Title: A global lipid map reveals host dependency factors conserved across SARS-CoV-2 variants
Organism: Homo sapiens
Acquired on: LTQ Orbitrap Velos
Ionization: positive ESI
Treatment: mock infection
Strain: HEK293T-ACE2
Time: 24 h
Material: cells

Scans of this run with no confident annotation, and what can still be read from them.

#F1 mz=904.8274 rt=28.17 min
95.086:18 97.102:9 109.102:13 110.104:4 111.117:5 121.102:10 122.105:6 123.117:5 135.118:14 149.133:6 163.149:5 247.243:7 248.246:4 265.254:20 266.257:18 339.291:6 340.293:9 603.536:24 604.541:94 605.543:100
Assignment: Composition C57H108NO6+; not identified further. The selected precursor is its M+2 isotope peak.

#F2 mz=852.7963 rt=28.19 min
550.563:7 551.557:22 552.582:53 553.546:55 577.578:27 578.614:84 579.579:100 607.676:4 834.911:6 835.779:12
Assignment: Best ion formula, uncertain: C53H104NO6+. The selected precursor is its M+2 isotope peak.

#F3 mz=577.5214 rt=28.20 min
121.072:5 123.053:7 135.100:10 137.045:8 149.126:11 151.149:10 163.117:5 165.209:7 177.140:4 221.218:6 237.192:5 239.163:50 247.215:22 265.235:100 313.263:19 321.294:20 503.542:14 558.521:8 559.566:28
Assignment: Composition C37H69O4+; not identified further. This scan alone may not settle the call. Some main peaks are unassigned, so the spectrum may be mixed.

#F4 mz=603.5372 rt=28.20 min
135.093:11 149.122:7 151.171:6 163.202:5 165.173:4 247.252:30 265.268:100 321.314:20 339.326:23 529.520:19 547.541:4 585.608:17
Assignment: Best ion formula, uncertain: C39H71O4+. Some main peaks are unassigned, so the spectrum may be mixed.

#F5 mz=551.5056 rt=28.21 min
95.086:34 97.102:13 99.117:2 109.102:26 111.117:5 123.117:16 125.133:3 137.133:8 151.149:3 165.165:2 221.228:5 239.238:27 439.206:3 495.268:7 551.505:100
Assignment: Composition C35H67O4+; not identified further. Estimated probability 1.00.
Fragment ions: m/z 551.505 C35H67O4+ (precursor); m/z 239.238 C16H31O+; m/z 221.228 C16H29+; m/z 165.165 C12H21+; m/z 151.149 C11H19+; m/z 137.133 C10H17+; m/z 125.133 C9H17+; m/z 123.117 C9H15+; m/z 111.117 C8H15+; m/z 109.102 C8H13+; m/z 99.117 C7H15+; m/z 97.102 C7H13+; m/z 95.086 C7H11+

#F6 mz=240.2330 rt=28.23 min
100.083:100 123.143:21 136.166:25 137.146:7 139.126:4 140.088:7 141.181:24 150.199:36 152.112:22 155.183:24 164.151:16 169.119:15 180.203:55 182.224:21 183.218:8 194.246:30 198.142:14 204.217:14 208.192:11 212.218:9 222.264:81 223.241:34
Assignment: Best ion formula, uncertain: C15H30NO+. This ion alone may not settle the call. Some main peaks are unassigned, so the spectrum may be mixed.

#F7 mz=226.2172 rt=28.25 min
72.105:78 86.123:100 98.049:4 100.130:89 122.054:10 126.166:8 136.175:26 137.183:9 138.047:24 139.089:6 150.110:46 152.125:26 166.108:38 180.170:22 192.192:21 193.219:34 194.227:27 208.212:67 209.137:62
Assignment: Best ion formula, uncertain: C14H28NO+. This scan alone may not settle the call. Some main peaks are unassigned, so the spectrum may be mixed.

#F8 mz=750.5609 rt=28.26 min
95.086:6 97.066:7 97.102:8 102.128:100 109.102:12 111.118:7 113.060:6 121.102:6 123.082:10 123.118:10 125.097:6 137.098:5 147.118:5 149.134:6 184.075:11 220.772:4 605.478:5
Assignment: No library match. Formula: undetermined. Small ions: 149.134 C11H17+, 147.118 C11H15+, 125.097 C8H13O+, 123.118 C9H15+, 121.102 C9H13+, 113.060 C6H9O2+, 109.102 C8H13+, 102.128 C6H16N+, 97.066 C6H9O+, 95.086 C7H11+.

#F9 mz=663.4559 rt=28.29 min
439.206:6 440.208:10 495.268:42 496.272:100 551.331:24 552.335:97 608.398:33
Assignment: Likely Tris(2,4-di-tert-butylphenyl)phosphate, CC(C)(C)c1ccc(OP(=O)(Oc2ccc(C(C)(C)C)cc2C(C)(C)C)Oc2ccc(C(C)(C)C)cc2C(C)(C)C)c(C(C)(C)C)c1 (C42H63O4P, [M+H]+).

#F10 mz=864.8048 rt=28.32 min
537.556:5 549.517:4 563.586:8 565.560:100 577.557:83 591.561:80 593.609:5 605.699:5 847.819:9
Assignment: Best ion formula, uncertain: C54H106NO6+. This scan alone may not settle the call. Estimated probability 0.76.
Fragment ions: m/z 605.699 C43H89+; m/z 577.557 C38H73O3+; m/z 565.560 C37H73O3+

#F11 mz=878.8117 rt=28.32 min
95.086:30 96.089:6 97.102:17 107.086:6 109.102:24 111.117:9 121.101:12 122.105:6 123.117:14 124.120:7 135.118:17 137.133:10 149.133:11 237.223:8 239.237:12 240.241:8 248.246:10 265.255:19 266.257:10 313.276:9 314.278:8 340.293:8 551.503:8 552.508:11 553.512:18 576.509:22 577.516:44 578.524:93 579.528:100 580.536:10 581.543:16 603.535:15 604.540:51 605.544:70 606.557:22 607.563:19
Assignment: Best ion formula, uncertain: C55H106NO6+. The selected precursor is its M+2 isotope peak.

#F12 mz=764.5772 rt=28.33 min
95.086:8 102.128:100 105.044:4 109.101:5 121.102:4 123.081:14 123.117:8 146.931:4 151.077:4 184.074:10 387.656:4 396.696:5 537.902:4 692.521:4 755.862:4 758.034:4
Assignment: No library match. Formula: undetermined. Small ions: 123.117 C9H15+, 123.081 C8H11O+, 109.101 C8H13+, 102.128 C6H16N+, 95.086 C7H11+.

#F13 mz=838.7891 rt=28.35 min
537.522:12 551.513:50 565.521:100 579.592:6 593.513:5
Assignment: Best ion formula, uncertain: C52H104NO6+.
Fragment ions: m/z 565.521 C36H69O4+

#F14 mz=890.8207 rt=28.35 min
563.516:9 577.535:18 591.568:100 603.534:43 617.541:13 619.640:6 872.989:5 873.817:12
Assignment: Composition C56H108NO6+; not identified further. This scan alone may not settle the call.

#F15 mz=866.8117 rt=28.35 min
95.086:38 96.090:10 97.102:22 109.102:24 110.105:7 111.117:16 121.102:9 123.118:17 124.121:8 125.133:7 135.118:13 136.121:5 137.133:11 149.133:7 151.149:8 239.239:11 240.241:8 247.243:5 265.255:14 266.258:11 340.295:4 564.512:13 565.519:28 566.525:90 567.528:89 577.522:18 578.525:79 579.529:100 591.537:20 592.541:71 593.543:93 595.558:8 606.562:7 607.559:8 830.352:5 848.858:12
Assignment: Best ion formula, uncertain: C54H106NO6+. The selected precursor is its M+2 isotope peak.

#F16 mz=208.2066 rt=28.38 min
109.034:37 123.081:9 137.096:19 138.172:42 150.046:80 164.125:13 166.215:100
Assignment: Best ion formula, uncertain: C14H26N+. Some main peaks are unassigned, so the spectrum may be mixed.
